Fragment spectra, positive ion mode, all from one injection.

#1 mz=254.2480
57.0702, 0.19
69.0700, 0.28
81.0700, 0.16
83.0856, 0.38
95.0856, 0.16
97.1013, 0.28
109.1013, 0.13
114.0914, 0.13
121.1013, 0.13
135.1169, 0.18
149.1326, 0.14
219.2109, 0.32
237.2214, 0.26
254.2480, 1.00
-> Neutral losses: NH3 to 237.2214, H2O + NH3 to 219.2109. Peaks explained: 219.2109 C16H27+, 83.0856 C6H11+, 69.0700 C5H9+. Likely formula C16H31NO ([M+H]+, ion C16H32NO+). Class: Fatty Acyls. Confidence 0.75. Elutes at 7.2 min.

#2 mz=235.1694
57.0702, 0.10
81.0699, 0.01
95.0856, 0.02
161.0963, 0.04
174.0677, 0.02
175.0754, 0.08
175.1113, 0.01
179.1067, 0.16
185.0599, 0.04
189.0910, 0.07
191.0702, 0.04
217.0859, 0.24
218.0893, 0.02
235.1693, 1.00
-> Neutral losses: C4H8 to 179.1067. Assigned ions: 179.1067 C11H15O2+, 161.0963 C11H13O+, 57.0702 C4H9+. Likely formula C15H22O2 ([M+H]+, ion C15H23O2+). Elutes at 7.2 min.

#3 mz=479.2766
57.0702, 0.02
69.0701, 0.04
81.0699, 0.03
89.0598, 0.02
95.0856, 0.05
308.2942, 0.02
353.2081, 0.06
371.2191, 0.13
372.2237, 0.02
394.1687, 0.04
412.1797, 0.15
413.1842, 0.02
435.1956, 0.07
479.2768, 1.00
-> Ion formula probably C28H40NaO5+. This scan alone may not settle the call. Confidence 0.70. Elutes at 7.2 min.

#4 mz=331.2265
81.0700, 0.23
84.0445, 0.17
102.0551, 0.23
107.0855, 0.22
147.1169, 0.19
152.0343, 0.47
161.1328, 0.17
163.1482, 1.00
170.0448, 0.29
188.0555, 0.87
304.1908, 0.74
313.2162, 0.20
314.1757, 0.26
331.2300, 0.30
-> Neutral losses: H2O to 313.2162. Ion formula C21H31O3+; adduct and structure open. Elutes at 7.2 min.

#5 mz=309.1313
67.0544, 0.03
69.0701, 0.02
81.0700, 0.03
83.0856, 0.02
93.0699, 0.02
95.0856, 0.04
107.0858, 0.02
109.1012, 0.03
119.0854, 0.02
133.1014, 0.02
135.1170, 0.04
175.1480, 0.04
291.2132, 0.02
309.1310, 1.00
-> Ion formula probably C14H22NaO6+. This scan alone may not settle the call. Confidence 0.73. Elutes at 7.3 min.

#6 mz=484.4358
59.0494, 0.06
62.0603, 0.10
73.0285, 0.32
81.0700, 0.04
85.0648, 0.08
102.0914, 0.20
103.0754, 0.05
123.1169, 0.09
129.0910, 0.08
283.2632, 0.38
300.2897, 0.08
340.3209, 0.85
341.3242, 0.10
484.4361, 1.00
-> Peaks explained: 340.3209 C21H42NO2+, 283.2632 C18H35O2+. Ion formula probably C29H58NO4+. Confidence 0.88. Elutes at 7.3 min.

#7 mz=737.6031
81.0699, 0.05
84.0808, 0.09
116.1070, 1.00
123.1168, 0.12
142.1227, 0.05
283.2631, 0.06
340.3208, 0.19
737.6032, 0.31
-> Fragments with one fitting formula: 142.1227 C8H16NO+, 123.1168 C9H15+, 116.1070 C6H14NO+, 84.0808 C5H10N+, 81.0699 C6H9+. Tentative formulas, best first: C43H81N2O7+ 0.77. Elutes at 7.3 min.

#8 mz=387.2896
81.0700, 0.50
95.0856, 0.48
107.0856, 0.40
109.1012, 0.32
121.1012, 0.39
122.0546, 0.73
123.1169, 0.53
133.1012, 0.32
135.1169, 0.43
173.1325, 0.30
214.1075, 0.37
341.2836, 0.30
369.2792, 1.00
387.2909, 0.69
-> Neutral losses: H2O to 369.2792, CH2O2 to 341.2836. Likely formula C25H38O3 ([M+H]+, ion C25H39O3+). Confidence 0.80. Elutes at 7.3 min.

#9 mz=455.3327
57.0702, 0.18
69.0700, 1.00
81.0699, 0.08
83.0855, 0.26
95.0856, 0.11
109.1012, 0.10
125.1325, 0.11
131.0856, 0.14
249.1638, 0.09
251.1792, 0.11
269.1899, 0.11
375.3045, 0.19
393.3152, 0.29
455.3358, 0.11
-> Fragments with one fitting formula: 131.0856 C10H11+, 125.1325 C9H17+, 83.0855 C6H11+, 69.0700 C5H9+, 57.0702 C4H9+. Elutes at 7.3 min.

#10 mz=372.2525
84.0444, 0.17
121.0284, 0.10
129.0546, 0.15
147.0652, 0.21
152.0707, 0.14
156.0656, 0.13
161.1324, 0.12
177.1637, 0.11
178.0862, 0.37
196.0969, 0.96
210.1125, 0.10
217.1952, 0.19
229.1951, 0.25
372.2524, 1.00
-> Assigned ions: 229.1951 C17H25+, 196.0969 C10H14NO3+, 178.0862 C10H12NO2+. Likely formula C23H33NO3 ([M+H]+, ion C23H34NO3+). Confidence 0.86. Elutes at 7.3 min.

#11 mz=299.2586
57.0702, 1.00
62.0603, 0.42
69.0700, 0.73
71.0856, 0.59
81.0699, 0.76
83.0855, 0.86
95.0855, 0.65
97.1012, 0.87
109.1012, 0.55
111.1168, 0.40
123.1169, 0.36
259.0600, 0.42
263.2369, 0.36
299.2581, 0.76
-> Neutral losses: 2 H2O to 263.2369. Assigned ions: 97.1012 C7H13+, 83.0855 C6H11+, 57.0702 C4H9+. Likely formula C18H34O3 ([M+H]+, ion C18H35O3+). Class: Fatty Acyls. Confidence 0.82. Elutes at 7.3 min.
Possible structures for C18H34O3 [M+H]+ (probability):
  9-Oxooctadecanoic acid, CCCCCCCCCC(=O)CCCCCCCC(=O)O, p=0.46
  10-Oxooctadecanoic acid, CCCCCCCCC(=O)CCCCCCCCC(=O)O, p=0.05
  FA 18:1+1O, CCCCCCCCC1OC1CCCCCCCC(=O)O, p=0.04
  other, p=0.45

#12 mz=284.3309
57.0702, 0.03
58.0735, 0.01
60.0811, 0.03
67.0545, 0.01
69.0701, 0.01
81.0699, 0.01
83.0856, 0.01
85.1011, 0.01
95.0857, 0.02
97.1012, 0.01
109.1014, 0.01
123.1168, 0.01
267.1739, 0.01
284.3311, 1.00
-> Assigned ions: 85.1011 C6H13+, 60.0811 C3H10N+, 57.0702 C4H9+. Tentatively cetrimonium, CCCCCCCCCCCCCCCC[N+](C)(C)C or a related isomer (C19H42N, [M]+). Elutes at 7.3 min.

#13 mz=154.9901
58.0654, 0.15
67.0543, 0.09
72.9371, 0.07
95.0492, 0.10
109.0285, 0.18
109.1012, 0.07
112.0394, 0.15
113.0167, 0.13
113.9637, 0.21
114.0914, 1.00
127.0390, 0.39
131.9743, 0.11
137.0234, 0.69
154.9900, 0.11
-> Reads as iron adduct ion (FeC4H7N2O+). This scan alone may not settle the call. Confidence 0.91. Elutes at 7.3 min.

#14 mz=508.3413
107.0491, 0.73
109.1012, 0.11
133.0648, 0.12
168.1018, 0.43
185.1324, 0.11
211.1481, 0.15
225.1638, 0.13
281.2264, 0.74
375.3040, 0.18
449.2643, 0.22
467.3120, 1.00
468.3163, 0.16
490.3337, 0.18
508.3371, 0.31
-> Fragments with one fitting formula: 109.1012 C8H13+, 107.0491 C7H7O+. Tentative formulas, best first: C25H51NO7P+ 0.39. Elutes at 7.3 min.

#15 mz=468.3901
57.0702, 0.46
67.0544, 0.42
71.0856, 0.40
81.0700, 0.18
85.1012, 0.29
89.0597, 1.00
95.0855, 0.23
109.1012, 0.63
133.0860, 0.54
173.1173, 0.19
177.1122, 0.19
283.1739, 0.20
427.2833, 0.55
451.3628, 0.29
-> Neutral losses: NH3 to 451.3628. Tentatively Hexaethylene glycol monododecyl ether, CCCCCCCCCCCCOCCOCCOCCOCCOCCOCCO or a related isomer (C24H50O7, [M+NH4]+). Class: Organooxygen compounds. This scan alone may not settle the call. Confidence 0.50. Elutes at 7.3 min.
Possible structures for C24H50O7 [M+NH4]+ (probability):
  Hexaethylene glycol monododecyl ether, CCCCCCCCCCCCOCCOCCOCCOCCOCCOCCO, p=0.50
  other, p=0.50

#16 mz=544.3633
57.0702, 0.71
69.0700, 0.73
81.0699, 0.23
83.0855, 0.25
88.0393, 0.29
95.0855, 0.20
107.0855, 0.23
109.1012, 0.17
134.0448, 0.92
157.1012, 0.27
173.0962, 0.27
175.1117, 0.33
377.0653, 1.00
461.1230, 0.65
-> Likely formula C32H49NO6 ([M+H]+, ion C32H50NO6+). This scan alone may not settle the call. Confidence 0.84. Elutes at 7.3 min.

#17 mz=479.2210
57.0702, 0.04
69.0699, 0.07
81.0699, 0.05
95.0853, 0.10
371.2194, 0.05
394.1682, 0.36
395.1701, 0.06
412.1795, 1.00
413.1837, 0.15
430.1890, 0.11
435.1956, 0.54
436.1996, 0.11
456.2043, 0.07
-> Fragments with one fitting formula: 95.0853 C7H11+, 69.0699 C5H9+. Elutes at 7.3 min.

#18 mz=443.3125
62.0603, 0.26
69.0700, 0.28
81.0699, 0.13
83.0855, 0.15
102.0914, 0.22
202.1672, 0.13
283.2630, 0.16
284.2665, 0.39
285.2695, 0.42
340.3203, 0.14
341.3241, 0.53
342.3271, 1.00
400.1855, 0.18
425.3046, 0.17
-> Fragments with one fitting formula: 102.0914 C5H12NO+, 83.0855 C6H11+, 81.0699 C6H9+, 69.0700 C5H9+, 62.0603 C2H8NO+. Elutes at 7.4 min.

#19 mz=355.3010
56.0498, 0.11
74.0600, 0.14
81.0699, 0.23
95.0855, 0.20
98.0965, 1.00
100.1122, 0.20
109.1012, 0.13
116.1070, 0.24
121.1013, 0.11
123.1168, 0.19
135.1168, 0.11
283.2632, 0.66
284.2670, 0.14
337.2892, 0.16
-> Ion formula probably C25H39O+. This scan alone may not settle the call. Much of the strong signal is not assigned to this ion. Elutes at 7.4 min.

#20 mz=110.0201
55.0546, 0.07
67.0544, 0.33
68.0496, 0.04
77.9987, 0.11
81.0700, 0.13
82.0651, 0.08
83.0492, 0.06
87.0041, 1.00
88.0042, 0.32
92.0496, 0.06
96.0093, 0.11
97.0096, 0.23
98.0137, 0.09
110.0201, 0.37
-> Reads as magnesium adduct ion (MgC2H4N3O+). This scan alone may not settle the call. Confidence 0.89. Elutes at 7.4 min.

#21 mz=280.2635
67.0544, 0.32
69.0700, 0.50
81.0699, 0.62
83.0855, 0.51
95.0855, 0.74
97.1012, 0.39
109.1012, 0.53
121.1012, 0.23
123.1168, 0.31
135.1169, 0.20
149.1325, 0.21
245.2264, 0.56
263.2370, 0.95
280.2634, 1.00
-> Neutral losses: NH3 to 263.2370, H2O + NH3 to 245.2264. Tentatively the lipid FA 18:2 amide (C18H33NO, [M+H]+). Confidence 0.66. Elutes at 7.4 min.

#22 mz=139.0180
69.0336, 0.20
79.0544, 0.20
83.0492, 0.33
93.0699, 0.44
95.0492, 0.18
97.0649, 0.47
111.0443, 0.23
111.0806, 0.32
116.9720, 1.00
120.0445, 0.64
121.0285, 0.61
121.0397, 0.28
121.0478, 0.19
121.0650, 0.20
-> No annotation. Elutes at 7.4 min.

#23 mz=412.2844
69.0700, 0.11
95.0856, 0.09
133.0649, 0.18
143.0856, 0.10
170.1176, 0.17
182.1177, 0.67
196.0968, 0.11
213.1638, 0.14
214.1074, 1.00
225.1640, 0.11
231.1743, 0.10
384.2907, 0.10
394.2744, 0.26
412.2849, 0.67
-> Neutral losses: H2O to 394.2744. Ion formula C26H38NO3+; adduct and structure open. Class: Prenol lipids. Confidence 0.99. Elutes at 7.4 min.

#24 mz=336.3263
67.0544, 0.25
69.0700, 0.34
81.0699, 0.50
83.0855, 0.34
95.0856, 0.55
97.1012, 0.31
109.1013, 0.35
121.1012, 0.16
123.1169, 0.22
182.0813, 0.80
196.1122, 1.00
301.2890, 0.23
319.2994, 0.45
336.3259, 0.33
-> Neutral losses: NH3 to 319.2994, H2O + NH3 to 301.2890. Fragment formulas: 319.2994 C22H39O+, 109.1013 C8H13+, 95.0856 C7H11+, 81.0699 C6H9+. Ion formula probably C22H42NO+. Confidence 0.50. Elutes at 7.5 min.

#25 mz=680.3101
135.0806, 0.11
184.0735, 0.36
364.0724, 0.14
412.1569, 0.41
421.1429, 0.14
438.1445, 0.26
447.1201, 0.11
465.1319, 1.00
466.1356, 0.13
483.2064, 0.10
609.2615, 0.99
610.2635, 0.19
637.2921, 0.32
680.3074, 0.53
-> Fragments with one fitting formula: 135.0806 C9H11O+. Elutes at 7.5 min.

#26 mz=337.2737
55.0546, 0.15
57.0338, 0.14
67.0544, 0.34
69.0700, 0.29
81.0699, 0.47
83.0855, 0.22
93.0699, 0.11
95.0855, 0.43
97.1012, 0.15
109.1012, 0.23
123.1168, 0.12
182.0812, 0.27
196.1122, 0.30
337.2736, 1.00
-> Peaks explained: 95.0855 C7H11+, 81.0699 C6H9+, 67.0544 C5H7+. Likely the lipid MG 18:2 (C21H38O4, [M+H-H2O]+). Confidence 0.79. Elutes at 7.5 min.

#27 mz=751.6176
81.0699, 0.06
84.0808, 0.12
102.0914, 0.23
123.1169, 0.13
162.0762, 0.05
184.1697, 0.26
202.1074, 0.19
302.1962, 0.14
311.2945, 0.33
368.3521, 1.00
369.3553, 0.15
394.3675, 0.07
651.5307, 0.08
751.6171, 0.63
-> Fragments with one fitting formula: 162.0762 C6H12NO4+, 123.1169 C9H15+, 102.0914 C5H12NO+, 84.0808 C5H10N+, 81.0699 C6H9+. Tentative formulas, best first: C44H83N2O7+ 0.16. Elutes at 7.5 min.

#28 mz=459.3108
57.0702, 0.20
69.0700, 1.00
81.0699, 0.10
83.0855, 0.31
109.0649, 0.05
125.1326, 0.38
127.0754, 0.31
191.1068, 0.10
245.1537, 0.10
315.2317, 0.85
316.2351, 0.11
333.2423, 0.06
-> Tentatively Chaxine B, CC(C)C(C)C=CC(C)C1CCC2C(=CC(=O)OC3(C)CCC(O)CC3=O)C(=O)CCC21C or a related isomer (C28H42O5, [M+H]+). Class: Prenol lipids. Confidence 0.52. Elutes at 7.5 min.
Possible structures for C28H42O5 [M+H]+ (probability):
  Chaxine B, CC(C)C(C)C=CC(C)C1CCC2C(=CC(=O)OC3(C)CCC(O)CC3=O)C(=O)CCC21C, p=0.38
  CC(C)C(C)C=CC(C)C1CCC2C(=CC(=O)OC3CCC(C)(O)C(=O)C3)C(=O)CCC21C, p=0.22
  other, p=0.40

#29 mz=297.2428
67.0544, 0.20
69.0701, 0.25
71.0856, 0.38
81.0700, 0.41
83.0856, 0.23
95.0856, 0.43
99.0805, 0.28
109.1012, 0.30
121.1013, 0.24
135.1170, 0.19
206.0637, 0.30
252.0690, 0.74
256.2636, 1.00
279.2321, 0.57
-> Neutral losses: H2O to 279.2321. Ion formula C18H33O3+; adduct and structure open. Confidence 1.00. Elutes at 7.6 min.

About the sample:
Sample origin: Alternaria
Mass spectrometer: Q Exactive
Extract: ethyl acetate
Material: fungal culture extract
Method: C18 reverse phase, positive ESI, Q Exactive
Time: 3 weeks
Study: Chemical and Genetic Fungal Diversity
